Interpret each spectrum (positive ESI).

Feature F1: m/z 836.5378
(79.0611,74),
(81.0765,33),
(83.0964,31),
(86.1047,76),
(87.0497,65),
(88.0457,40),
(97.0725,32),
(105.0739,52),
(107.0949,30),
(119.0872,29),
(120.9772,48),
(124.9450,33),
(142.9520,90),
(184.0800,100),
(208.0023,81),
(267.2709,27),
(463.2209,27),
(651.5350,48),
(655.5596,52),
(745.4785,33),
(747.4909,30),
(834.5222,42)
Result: Mass differences fit C3H9NO2 to 745.4785. It comes off at 366 s.

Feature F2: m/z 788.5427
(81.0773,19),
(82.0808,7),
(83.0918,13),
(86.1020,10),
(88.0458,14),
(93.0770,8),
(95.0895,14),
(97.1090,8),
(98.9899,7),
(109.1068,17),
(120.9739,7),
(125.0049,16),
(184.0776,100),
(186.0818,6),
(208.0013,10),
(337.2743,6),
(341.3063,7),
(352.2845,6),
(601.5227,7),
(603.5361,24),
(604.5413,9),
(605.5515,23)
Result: The ion is C42H79NO10P+. Likely class: Glycerophospholipids. It comes off at 362 s.
Peak assignments: 184.0776 C12H10NO+; 208.0013 C5H7NO6P+; 337.2743 C21H37O3+; 341.3063 C21H41O3+; 352.2845 C21H38NO3+; 601.5227 C39H69O4+; 603.5361 C39H71O4+; 605.5515 C39H73O4+

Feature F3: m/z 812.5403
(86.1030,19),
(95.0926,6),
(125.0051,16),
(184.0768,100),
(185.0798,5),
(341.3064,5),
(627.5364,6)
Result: Ion C44H79NO10P+, likely [M+H]+ of C44H78NO10P; structure open. Likely class: Glycerophospholipids. It comes off at 277 s.
Peak assignments: 184.0768 C12H10NO+; 341.3064 C21H41O3+; 627.5364 C41H71O4+

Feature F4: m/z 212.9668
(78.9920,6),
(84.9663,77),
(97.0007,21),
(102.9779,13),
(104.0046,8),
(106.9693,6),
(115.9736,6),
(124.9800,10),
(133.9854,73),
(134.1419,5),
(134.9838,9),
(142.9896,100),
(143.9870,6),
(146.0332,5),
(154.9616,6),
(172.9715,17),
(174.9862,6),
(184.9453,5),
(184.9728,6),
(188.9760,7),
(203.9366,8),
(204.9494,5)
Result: Reads as inorganic or metal-containing ion. It comes off at 40 s.

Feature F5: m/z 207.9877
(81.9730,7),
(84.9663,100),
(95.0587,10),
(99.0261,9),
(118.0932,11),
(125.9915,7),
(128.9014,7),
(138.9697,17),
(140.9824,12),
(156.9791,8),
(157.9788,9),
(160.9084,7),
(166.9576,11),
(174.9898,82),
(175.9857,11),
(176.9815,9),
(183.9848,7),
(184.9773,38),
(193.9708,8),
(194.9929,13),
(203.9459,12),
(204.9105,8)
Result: Reads as inorganic or metal-containing ion. A better scan would help confirm this. It comes off at 630 s.

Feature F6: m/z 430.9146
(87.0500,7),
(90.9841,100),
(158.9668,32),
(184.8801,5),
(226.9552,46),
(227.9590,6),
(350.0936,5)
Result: Reads as inorganic or metal-containing ion. It comes off at 522 s.

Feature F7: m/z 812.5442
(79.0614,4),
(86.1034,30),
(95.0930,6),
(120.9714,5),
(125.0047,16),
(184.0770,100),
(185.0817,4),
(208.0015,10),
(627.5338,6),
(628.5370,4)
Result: Likely the lipid PC 36:5;O2 (C44H78NO10P, [M+H]+). It comes off at 348 s.
Peak assignments: 184.0770 C12H10NO+; 208.0015 C5H7NO6P+

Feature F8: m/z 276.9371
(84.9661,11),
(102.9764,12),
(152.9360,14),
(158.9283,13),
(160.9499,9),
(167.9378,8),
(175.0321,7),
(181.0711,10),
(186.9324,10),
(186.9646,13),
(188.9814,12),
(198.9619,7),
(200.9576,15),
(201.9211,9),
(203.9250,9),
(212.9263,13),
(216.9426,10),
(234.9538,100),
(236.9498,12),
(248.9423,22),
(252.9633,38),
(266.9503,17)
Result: Reads as inorganic or metal-containing ion. A better scan would help confirm this. It comes off at 41 s.

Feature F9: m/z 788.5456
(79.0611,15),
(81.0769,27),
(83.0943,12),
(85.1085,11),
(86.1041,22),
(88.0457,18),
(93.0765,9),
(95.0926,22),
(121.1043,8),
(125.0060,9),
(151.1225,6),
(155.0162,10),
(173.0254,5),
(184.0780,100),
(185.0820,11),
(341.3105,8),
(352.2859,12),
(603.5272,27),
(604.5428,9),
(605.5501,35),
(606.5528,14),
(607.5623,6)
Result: Best ion formula, uncertain: C42H79NO10P+. Likely class: Glycerophospholipids. It comes off at 300 s.
Peak assignments: 184.0780 C12H10NO+; 352.2859 C21H38NO3+; 604.5428 C35H75NO4P+

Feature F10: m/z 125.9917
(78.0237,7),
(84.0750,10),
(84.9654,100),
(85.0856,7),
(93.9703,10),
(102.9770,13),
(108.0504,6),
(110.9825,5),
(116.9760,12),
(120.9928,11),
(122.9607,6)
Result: Reads as inorganic or metal-containing ion. It comes off at 280 s.

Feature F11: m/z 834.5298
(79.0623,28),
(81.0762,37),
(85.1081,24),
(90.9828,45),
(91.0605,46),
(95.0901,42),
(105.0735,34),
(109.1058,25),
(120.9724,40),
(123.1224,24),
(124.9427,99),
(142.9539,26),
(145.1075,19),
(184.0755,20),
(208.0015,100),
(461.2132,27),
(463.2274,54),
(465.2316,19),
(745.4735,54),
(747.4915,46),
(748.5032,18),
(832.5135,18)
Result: The ion is C44H78NNaO10P+. This ion alone may not settle the call. It comes off at 523 s.

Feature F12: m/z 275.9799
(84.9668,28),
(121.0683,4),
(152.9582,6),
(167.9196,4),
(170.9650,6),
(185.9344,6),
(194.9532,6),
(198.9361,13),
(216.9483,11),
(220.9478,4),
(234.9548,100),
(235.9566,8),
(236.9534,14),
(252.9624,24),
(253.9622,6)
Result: Reads as inorganic or metal-containing ion. A better scan would help confirm this. It comes off at 137 s.

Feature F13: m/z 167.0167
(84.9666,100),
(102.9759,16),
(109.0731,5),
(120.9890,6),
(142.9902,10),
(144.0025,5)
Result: Reads as inorganic or metal-containing ion. It comes off at 139 s.

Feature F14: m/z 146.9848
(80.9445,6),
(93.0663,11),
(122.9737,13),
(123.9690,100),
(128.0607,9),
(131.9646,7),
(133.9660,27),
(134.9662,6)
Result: Reads as inorganic or metal-containing ion. It comes off at 398 s.

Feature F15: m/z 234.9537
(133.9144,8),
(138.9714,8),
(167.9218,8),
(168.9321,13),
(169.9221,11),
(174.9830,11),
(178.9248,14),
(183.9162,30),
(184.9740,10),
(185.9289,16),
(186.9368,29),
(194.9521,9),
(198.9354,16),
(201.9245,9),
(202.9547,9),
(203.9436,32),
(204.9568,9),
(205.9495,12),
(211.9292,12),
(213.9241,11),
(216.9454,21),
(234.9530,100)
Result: Mass differences fit H2O to 216.9454. It comes off at 612 s.

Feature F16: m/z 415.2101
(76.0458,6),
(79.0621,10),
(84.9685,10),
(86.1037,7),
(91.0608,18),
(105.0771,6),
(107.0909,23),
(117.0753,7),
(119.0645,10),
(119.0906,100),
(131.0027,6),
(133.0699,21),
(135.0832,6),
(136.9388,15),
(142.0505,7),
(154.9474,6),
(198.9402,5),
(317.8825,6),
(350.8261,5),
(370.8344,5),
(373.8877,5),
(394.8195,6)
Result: Best ion formula, uncertain: C24H31O6+. It comes off at 172 s.

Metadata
Mass spectrometer: impact
This injection: run type: blank; method: organic extract, LC-MS positive
Project: Leishmania major ear infection Apr 2017
Repository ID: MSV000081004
